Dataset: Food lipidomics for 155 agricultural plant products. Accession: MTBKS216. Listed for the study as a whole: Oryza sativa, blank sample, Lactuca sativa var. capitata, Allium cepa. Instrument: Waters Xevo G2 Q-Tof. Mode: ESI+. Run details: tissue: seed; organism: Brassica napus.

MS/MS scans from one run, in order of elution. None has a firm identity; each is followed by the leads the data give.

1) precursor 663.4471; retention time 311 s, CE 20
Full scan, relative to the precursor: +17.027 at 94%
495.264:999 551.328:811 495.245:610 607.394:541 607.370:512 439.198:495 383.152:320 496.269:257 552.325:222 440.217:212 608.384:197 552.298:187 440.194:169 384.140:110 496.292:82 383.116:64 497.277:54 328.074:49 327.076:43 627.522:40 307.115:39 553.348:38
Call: Composition C42H64O4P+; not identified further. This scan alone may not settle the call. Some main peaks are unassigned, so the spectrum may be mixed.

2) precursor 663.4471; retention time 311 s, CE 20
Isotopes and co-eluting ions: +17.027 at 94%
495.264:999[C30H40O4P+] 439.204:917[C26H32O4P+] 607.386:860 383.139:533[C22H24O4P+] 551.330:479[C34H48O4P+] 552.334:367[C34H49O4P+•] 440.208:280 553.354:215 608.387:208 496.260:194 496.284:129 327.080:108 495.494:76 440.174:74 497.276:72 551.277:45 363.171:45[C20H28O4P+] 384.138:42 607.343:40 328.067:35 553.311:32 385.689:30
Call: [M+H]+ of C42H63O4P, probably Tris(2,4-di-tert-butylphenyl)phosphate, CC(C)(C)c1ccc(OP(=O)(Oc2ccc(C(C)(C)C)cc2C(C)(C)C)Oc2ccc(C(C)(C)C)cc2C(C)(C)C)c(C(C)(C)C)c1. Likely class: Organic phosphoric acids and derivatives. Confidence 0.82.
Candidates for C42H63O4P [M+H]+, with the chance of each: Tris(2,4-di-tert-butylphenyl)phosphate, CC(C)(C)c1ccc(OP(=O)(Oc2ccc(C(C)(C)C)cc2C(C)(C)C)Oc2ccc(C(C)(C)C)cc2C(C)(C)C)c(C(C)(C)C)c1, p=0.82 | not listed, p=0.18

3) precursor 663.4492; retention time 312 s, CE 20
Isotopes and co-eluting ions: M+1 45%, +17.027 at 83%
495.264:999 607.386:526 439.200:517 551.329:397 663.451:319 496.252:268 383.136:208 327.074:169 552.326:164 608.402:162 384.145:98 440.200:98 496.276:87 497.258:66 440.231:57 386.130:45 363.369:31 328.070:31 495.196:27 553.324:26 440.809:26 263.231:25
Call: Composition C42H64O4P+; not identified further. This scan alone may not settle the call.

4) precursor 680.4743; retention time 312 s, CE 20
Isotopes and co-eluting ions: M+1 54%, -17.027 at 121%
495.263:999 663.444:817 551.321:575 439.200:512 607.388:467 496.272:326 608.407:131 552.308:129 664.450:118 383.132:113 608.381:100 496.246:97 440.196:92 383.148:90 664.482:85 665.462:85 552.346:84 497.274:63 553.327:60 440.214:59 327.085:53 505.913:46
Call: Composition C42H67NO4P+; not identified further. This ion alone may not settle the call.

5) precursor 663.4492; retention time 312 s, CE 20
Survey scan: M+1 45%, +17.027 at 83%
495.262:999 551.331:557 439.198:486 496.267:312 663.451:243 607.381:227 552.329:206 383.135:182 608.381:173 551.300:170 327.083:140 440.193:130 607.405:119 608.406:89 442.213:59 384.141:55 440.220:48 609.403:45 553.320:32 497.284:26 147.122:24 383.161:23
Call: Composition C42H64O4P+; not identified further. This scan alone may not settle the call.

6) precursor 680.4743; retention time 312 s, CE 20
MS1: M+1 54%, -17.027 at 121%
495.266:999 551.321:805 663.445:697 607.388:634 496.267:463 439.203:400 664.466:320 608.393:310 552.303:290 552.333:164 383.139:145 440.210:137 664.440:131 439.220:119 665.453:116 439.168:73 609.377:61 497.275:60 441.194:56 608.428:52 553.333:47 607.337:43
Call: [M+NH4]+ of C42H63O4P, probably Tris(2,4-di-tert-butylphenyl)phosphate, CC(C)(C)c1ccc(OP(=O)(Oc2ccc(C(C)(C)C)cc2C(C)(C)C)Oc2ccc(C(C)(C)C)cc2C(C)(C)C)c(C(C)(C)C)c1.

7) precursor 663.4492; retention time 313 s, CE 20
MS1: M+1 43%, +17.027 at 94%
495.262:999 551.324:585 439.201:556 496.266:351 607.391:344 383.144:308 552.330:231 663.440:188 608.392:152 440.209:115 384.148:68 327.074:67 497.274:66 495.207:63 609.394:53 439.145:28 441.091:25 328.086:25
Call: Composition C42H64O4P+; not identified further. This scan alone may not settle the call.

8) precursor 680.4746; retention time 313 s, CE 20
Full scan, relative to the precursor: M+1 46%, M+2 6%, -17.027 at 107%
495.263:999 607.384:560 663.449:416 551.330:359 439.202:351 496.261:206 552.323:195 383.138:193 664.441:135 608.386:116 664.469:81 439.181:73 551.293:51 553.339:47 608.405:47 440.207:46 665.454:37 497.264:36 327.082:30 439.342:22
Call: Composition C42H67NO4P+; not identified further. This ion alone may not settle the call.

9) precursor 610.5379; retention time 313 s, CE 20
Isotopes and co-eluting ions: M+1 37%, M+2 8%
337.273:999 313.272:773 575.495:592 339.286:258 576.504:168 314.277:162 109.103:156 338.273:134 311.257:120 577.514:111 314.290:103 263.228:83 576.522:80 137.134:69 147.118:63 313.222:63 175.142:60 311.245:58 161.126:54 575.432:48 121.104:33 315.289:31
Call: Composition C37H72NO5+; not identified further. This scan alone may not settle the call.

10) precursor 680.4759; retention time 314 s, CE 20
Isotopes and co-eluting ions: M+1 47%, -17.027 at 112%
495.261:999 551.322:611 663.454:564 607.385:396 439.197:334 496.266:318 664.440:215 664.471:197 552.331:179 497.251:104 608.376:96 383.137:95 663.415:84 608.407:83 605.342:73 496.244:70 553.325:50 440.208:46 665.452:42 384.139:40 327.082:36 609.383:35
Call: Composition C42H67NO4P+; not identified further. This ion alone may not settle the call. Some main peaks are unassigned, so the spectrum may be mixed.

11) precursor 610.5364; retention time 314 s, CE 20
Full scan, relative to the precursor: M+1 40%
313.275:999[C19H37O3+] 337.274:583[C21H37O3+] 575.497:400 576.494:210 314.274:121 576.526:101 339.290:91[C21H39O3+] 311.254:56 239.235:49 315.268:40 111.115:38 338.265:38 110.106:35 339.273:33 123.120:31 121.106:30 119.088:26 121.100:25 313.238:25 119.082:24 246.240:24 520.439:23
Call: C37H72NO5+; most likely C37H68O5 as [M+NH4]+. No structure assigned. Likely class: Glycerolipids. This scan alone may not settle the call. Confidence 0.89.

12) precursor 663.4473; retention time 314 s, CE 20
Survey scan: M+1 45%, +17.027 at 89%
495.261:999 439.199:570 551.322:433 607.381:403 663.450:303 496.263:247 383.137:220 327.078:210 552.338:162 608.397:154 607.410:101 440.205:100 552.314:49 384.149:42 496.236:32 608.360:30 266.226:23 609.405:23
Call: Composition C42H64O4P+; not identified further. This scan alone may not settle the call.

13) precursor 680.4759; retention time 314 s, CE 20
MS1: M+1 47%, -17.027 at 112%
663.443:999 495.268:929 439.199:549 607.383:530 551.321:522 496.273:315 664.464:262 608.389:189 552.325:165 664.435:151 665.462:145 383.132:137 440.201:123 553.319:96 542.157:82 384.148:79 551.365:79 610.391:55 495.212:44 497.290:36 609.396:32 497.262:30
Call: Composition C42H67NO4P+; not identified further.

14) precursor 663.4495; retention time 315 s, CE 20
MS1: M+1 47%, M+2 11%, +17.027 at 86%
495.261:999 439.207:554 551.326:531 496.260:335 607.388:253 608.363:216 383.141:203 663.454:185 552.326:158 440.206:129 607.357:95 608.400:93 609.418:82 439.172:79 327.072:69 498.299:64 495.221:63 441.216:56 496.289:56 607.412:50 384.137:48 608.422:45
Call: Composition C42H64O4P+; not identified further. This scan alone may not settle the call.

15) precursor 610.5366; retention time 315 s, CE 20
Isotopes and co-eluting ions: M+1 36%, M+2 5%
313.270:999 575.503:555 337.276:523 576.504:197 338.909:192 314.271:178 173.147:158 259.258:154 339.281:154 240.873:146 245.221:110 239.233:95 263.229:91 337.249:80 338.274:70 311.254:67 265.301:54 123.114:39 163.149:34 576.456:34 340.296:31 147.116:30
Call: Composition C37H72NO5+; not identified further. This scan alone may not settle the call. Some main peaks are unassigned, so the spectrum may be mixed.

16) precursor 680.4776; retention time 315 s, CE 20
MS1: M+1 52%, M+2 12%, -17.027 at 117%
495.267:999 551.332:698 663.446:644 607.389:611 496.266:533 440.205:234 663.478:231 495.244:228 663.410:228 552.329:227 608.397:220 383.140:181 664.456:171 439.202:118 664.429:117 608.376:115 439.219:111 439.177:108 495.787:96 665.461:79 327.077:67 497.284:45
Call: Composition C42H67NO4P+; not identified further. This ion alone may not settle the call.

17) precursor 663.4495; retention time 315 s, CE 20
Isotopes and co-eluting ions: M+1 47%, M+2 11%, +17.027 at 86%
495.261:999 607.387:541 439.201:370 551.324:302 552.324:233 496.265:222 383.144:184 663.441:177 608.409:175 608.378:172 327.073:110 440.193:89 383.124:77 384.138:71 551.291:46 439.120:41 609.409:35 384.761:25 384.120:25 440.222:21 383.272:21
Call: Composition C42H64O4P+; not identified further. This scan alone may not settle the call.

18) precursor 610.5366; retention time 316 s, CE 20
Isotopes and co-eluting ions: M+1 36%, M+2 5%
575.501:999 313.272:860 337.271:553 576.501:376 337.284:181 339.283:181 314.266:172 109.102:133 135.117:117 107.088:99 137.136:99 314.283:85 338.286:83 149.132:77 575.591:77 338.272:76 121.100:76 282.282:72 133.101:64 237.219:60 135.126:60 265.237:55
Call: Composition C37H72NO5+; not identified further. This scan alone may not settle the call.

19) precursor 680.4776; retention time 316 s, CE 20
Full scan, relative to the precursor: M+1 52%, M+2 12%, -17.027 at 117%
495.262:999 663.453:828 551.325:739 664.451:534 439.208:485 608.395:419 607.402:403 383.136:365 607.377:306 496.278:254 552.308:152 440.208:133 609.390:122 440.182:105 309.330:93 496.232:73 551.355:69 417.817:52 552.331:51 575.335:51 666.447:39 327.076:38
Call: Composition C42H67NO4P+; not identified further. This ion alone may not settle the call.

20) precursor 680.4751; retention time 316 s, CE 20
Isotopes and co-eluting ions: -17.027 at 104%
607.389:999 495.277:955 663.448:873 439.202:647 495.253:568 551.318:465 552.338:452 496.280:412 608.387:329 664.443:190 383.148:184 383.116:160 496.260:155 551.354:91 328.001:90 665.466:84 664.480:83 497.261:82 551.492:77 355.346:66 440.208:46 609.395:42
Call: Ion formula probably C42H67NO4P+.

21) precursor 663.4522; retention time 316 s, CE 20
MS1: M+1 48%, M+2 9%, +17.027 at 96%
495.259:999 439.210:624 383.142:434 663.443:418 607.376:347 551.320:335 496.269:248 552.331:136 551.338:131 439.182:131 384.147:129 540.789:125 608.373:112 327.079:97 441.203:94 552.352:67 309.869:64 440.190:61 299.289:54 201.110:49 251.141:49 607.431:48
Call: Composition C42H64O4P+; not identified further. This scan alone may not settle the call. Some main peaks are unassigned, so the spectrum may be mixed.

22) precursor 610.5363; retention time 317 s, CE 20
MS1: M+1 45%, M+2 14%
575.502:999[C37H67O4+ (H2O + NH3 lost)] 313.278:924[C22H35N+•] 576.495:356 337.276:332 576.529:111 338.276:93 123.123:79 119.086:75[C9H11+] 165.169:72 109.104:67 339.301:67 577.520:67 337.242:63 151.149:61[C11H19+] 107.087:55 163.151:53 355.067:48 110.110:44 111.115:43 111.088:40 314.273:37 263.245:37
Call: Composition C37H72NO5+; not identified further. Likely class: Glycerolipids. This scan alone may not settle the call. Confidence 0.97.
